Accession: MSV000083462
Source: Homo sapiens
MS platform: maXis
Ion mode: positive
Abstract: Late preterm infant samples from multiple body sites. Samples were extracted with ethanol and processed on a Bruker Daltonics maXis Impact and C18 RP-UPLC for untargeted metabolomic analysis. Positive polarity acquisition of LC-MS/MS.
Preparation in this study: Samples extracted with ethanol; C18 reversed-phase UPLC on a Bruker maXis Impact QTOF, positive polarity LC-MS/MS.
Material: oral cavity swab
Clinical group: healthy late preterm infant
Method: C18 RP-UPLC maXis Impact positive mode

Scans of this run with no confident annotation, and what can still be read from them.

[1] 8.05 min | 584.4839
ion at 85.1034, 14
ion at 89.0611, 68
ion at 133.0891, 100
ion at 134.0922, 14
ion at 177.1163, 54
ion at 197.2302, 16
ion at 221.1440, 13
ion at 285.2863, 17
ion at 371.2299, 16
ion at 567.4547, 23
Best ion formula, uncertain: C34H66NO6+. This spectrum alone may not be enough to confirm it.

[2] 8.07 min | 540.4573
ion at 85.1034, 17
ion at 89.0615, 80
ion at 115.0766, 14 <C6H11O2+>
ion at 133.0890, 100
ion at 177.1156, 43
ion at 197.2302, 14
ion at 285.2828, 13
ion at 327.2074, 20
ion at 523.4274, 18
ion at 524.4411, 11
Best ion formula, uncertain: C32H62NO5+. A better scan would help confirm this.

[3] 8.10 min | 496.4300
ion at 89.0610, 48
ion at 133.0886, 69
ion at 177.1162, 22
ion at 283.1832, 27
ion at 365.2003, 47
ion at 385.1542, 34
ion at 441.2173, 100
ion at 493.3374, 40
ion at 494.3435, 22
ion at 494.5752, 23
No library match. Formula: undetermined. Low-mass fragments fit 89.0610 C4H9O2+.

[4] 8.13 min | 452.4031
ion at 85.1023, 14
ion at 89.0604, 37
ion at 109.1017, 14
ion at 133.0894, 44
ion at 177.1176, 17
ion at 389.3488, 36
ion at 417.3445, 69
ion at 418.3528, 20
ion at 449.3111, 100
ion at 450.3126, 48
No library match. Formula: undetermined. Low-mass fragments fit 89.0604 C4H9O2+, 85.1023 C6H13+.

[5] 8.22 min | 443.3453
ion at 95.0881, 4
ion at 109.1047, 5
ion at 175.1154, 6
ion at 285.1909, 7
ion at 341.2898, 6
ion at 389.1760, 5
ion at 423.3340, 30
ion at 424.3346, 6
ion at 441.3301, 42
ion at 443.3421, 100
Best ion formula, uncertain: C29H45O3+. The selected precursor is its M+2 isotope peak.

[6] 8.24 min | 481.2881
ion at 89.0616, 3
ion at 133.0889, 3
ion at 138.0923, 3 <C8H12NO+>
ion at 177.1259, 2 <C12H17O+>
ion at 423.3354, 3
ion at 425.2204, 10 <C28H29N2O2+ (C4H8 lost)>
ion at 425.3502, 2
ion at 479.2679, 2
ion at 479.3427, 4
ion at 481.2865, 100 <C32H37N2O2+ precursor>
Best ion formula, uncertain: C32H37N2O2+. A better scan would help confirm this.
Possible structures for C32H36N2O2 [M+H]+ (probability): 0.06 4-[4-(4-butoxyanilino)phenyl]-N-(4-butoxyphenyl)aniline, CCCCOc1ccc(Nc2ccc(-c3ccc(Nc4ccc(OCCCC)cc4)cc3)cc2)cc1; 0.05 CCCCn1c2cc3c(=O)c4c(C)cc(C)cc4n(CCCC)c3cc2c(=O)c2c(C)cc(C)cc21; 0.03 2,5,9-tributyl-12H-quinolino[2,3-b]acridine-7,14-dione, CCCCc1ccc2[nH]c3cc4c(=O)c5cc(CCCC)ccc5n(CCCC)c4cc3c(=O)c2c1; 0.86 not listed

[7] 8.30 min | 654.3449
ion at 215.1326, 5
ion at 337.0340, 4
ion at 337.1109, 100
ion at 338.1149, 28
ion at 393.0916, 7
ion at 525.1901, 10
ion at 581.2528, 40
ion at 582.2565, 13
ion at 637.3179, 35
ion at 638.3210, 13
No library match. Tentative formulas, best first: C33H52NO12+ (score 0.12, explains 93%). Losses from the precursor: NH3 to 637.3179.

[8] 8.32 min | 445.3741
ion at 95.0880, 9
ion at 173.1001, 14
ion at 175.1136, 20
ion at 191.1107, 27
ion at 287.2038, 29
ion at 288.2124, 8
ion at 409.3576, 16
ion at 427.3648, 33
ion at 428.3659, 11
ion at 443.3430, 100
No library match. Formula: undetermined. Losses from the precursor: H2O to 427.3648.

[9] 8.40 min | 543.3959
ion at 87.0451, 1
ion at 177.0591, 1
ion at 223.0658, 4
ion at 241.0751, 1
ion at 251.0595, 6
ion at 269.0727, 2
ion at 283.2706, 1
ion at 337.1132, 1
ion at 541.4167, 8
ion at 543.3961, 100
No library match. Formula: undetermined. Low-mass fragments fit 87.0451 C4H7O2+.

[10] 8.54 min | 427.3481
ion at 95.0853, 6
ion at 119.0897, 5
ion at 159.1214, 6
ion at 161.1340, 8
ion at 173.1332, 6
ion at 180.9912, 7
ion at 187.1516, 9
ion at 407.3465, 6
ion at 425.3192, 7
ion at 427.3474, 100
Best ion formula, uncertain: C29H48P+.

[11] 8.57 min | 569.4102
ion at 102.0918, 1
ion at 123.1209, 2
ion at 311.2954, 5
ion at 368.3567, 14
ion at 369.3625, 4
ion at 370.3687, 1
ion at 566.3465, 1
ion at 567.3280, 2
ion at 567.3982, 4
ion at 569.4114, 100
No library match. Tentative formulas, best first: C38H53N2O2+ (score 0.10, explains 76%).

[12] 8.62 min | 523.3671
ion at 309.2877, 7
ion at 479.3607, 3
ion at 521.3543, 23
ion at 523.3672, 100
Best ion formula, uncertain: C28H52NaO7+. A better scan would help confirm this.

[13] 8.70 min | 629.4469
ion at 115.0767, 100 <C6H11O2+>
ion at 185.1191, 11 <C10H17O3+>
ion at 249.0071, 11
ion at 267.0169, 16
ion at 311.1876, 16 <C17H27O5+>
ion at 387.2372, 16
ion at 445.2861, 16
ion at 626.4401, 11
ion at 626.9158, 11
ion at 627.4504, 42
Best ion formula, uncertain: C36H62NaO7+. A better scan would help confirm this.

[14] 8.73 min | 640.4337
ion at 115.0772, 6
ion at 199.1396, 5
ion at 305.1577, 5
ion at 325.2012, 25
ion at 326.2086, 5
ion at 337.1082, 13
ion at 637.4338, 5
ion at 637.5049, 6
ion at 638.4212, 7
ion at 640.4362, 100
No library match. Formula: undetermined. Low-mass fragments fit 115.0772 C6H11O2+.

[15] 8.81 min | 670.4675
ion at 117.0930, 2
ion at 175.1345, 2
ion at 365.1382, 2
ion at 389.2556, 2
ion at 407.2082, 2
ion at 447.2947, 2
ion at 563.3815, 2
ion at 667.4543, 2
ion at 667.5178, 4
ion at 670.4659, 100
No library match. Formula: undetermined. Low-mass fragments fit 117.0930 C6H13O2+.

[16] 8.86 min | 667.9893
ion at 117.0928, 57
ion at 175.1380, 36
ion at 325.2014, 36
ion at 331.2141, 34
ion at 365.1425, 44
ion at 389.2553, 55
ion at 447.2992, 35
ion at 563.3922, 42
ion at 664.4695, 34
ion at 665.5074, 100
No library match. Formula: undetermined. Low-mass fragments fit 117.0928 C6H13O2+.

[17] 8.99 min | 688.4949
ion at 117.0927, 100 <C6H13O2+>
ion at 175.1355, 84
ion at 233.1767, 35 <C12H25O4+>
ion at 331.2123, 28 <C17H31O6+>
ion at 389.2565, 60 <C20H37O7+>
ion at 447.2984, 71 <C23H43O8+>
ion at 505.3432, 62 <C26H49O9+>
ion at 563.3844, 45 <C29H55O10+>
ion at 621.4281, 38
ion at 679.4697, 32
Best ion formula, uncertain: C37H70NO10+. This ion alone may not settle the call.

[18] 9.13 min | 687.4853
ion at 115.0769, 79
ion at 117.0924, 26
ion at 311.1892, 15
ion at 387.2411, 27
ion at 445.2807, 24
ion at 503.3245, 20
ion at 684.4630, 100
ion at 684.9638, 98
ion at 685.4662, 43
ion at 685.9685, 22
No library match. Formula: undetermined.

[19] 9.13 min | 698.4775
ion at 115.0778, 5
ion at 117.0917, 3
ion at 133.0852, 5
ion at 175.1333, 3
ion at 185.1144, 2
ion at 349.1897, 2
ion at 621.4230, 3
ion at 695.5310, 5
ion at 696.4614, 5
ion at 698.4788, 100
Best ion formula, uncertain: C38H69NO8P+. A better scan would help confirm this.

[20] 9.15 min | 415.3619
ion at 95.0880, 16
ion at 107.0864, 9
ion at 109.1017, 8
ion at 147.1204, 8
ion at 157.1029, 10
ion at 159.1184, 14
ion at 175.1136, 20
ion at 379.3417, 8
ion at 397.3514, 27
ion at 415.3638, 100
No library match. Formula: undetermined. Losses from the precursor: H2O to 397.3514, 2 H2O to 379.3417. Low-mass fragments fit 107.0864 C8H11+.

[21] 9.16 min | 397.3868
ion at 81.0713, 23 <C6H9+>
ion at 133.1001, 24 <C10H13+>
ion at 135.1190, 30 <C10H15+>
ion at 145.1033, 29 <C11H13+>
ion at 147.1184, 100 <C11H15+>
ion at 159.1212, 26
ion at 161.1354, 79
ion at 176.9715, 37
ion at 215.1824, 36
ion at 397.3891, 28
Best ion formula, uncertain: C29H49+. A better scan would help confirm this.

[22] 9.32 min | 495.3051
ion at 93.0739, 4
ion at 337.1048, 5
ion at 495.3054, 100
Ion formula C29H45NaO3P+; adduct and structure open. This ion alone may not settle the call.

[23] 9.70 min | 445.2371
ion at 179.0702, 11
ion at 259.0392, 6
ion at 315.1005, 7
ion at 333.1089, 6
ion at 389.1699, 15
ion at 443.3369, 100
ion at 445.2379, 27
Best ion formula, uncertain: C20H39NaO7P+. A better scan would help confirm this. Much of the strong signal is not assigned to this ion.

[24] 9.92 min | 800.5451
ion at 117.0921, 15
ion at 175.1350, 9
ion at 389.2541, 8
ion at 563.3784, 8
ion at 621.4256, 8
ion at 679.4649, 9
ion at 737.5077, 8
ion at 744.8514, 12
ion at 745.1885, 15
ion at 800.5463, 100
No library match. Formula: undetermined.

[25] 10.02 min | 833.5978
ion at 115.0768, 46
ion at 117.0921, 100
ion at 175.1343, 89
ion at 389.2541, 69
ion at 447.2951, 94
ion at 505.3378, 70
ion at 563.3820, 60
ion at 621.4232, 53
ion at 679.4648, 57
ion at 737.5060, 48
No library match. Formula: undetermined.

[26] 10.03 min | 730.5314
ion at 87.0451, 33 <C4H7O2+>
ion at 108.0864, 100
ion at 115.0762, 54 <C6H11O2+>
ion at 117.0923, 88 <C6H13O2+>
ion at 137.1081, 40
ion at 157.1243, 37 <C9H17O2+>
ion at 166.1301, 32
ion at 175.1340, 60 <C9H19O3+>
ion at 233.1771, 44 <C12H25O4+>
ion at 447.2976, 32
Best ion formula, uncertain: C40H77NO8P+. A better scan would help confirm this.

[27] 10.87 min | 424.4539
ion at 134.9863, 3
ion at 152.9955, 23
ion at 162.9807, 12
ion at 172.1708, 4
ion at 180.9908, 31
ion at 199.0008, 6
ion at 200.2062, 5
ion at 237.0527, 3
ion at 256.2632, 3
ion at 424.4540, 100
Best ion formula, uncertain: C28H58NO+. A better scan would help confirm this.

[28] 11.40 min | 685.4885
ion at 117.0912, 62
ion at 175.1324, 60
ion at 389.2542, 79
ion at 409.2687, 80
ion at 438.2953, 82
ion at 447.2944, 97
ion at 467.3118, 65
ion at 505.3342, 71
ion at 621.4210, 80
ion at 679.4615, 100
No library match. Formula: undetermined.

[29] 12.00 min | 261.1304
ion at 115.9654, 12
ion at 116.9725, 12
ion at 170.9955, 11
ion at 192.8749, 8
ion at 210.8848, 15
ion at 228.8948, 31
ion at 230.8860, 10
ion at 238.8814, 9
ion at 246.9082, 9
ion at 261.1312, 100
Reads as inorganic or metal-containing ion.

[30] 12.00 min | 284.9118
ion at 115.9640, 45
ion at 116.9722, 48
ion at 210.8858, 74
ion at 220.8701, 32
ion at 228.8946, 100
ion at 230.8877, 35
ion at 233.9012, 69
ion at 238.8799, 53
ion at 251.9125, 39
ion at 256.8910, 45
Reads as inorganic or metal-containing ion.

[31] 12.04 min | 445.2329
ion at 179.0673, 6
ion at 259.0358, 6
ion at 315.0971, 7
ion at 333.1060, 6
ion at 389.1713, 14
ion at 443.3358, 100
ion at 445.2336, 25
Best ion formula, uncertain: C20H39NaO7P+. Much of the strong signal is not assigned to this ion.

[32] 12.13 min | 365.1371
ion at 105.0345, 5 <C7H5O+>
ion at 214.8760, 2
ion at 243.0992, 10
ion at 308.9033, 5
ion at 363.1620, 2
ion at 365.1371, 100 <C20H22NaO5+ precursor>
Ion formula C20H22NaO5+; adduct and structure open. A better scan would help confirm this.
Possible structures for C20H22O5 [M+Na]+ (probability): 0.34 Di(propylene glycol) dibenzoate, CC(COCC(C)OC(=O)c1ccccc1)OC(=O)c1ccccc1; 0.04 3-(2-benzoyloxypropoxy)propyl benzoate, CC(COCCCOC(=O)c1ccccc1)OC(=O)c1ccccc1; 0.04 2-(2-benzoyloxypropoxy)propyl benzoate, CC(COC(=O)c1ccccc1)OCC(C)OC(=O)c1ccccc1; 0.58 not listed

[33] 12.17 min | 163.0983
ion at 83.0608, 20 <C4H7N2+ (C4H4N2 lost)>
ion at 120.0798, 9
ion at 121.0774, 29 <C7H9N2+ (CH2N2 lost)>
ion at 122.0726, 20 <C6H8N3+ (C2H3N lost)>
ion at 123.0800, 17
ion at 124.0872, 100 <C6H10N3+ (C2HN lost)>
ion at 147.0813, 11
ion at 147.0917, 13
ion at 148.0878, 18
ion at 163.0989, 38 <C8H11N4+ precursor>
Best ion formula, uncertain: C8H11N4+.

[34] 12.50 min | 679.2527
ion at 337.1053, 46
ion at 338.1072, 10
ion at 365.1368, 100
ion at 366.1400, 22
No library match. Tentative formulas, best first: C40H39O10+ (score 0.14, explains 97%).

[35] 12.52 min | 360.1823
ion at 105.0337, 100 <C7H5O+>
ion at 149.0609, 14 <C9H9O2+>
ion at 163.0768, 100 <C10H11O2+>
ion at 164.0786, 16
ion at 226.8951, 5
[M+NH4]+ of C20H22O5; best candidate, uncertain: Di(propylene glycol) dibenzoate, CC(COCC(C)OC(=O)c1ccccc1)OC(=O)c1ccccc1.
Possible structures for C20H22O5 [M+NH4]+ (probability): 0.62 Di(propylene glycol) dibenzoate, CC(COCC(C)OC(=O)c1ccccc1)OC(=O)c1ccccc1; 0.14 2-(2-benzoyloxypropoxy)propyl benzoate, CC(COC(=O)c1ccccc1)OCC(C)OC(=O)c1ccccc1; 0.06 2-(1-benzoyloxypropan-2-yloxy)propyl benzoate, CC(COC(=O)c1ccccc1)OC(C)COC(=O)c1ccccc1; 0.04 3-(3-benzoyloxypropoxy)propyl benzoate, O=C(OCCCOCCCOC(=O)c1ccccc1)c1ccccc1; 0.14 not listed
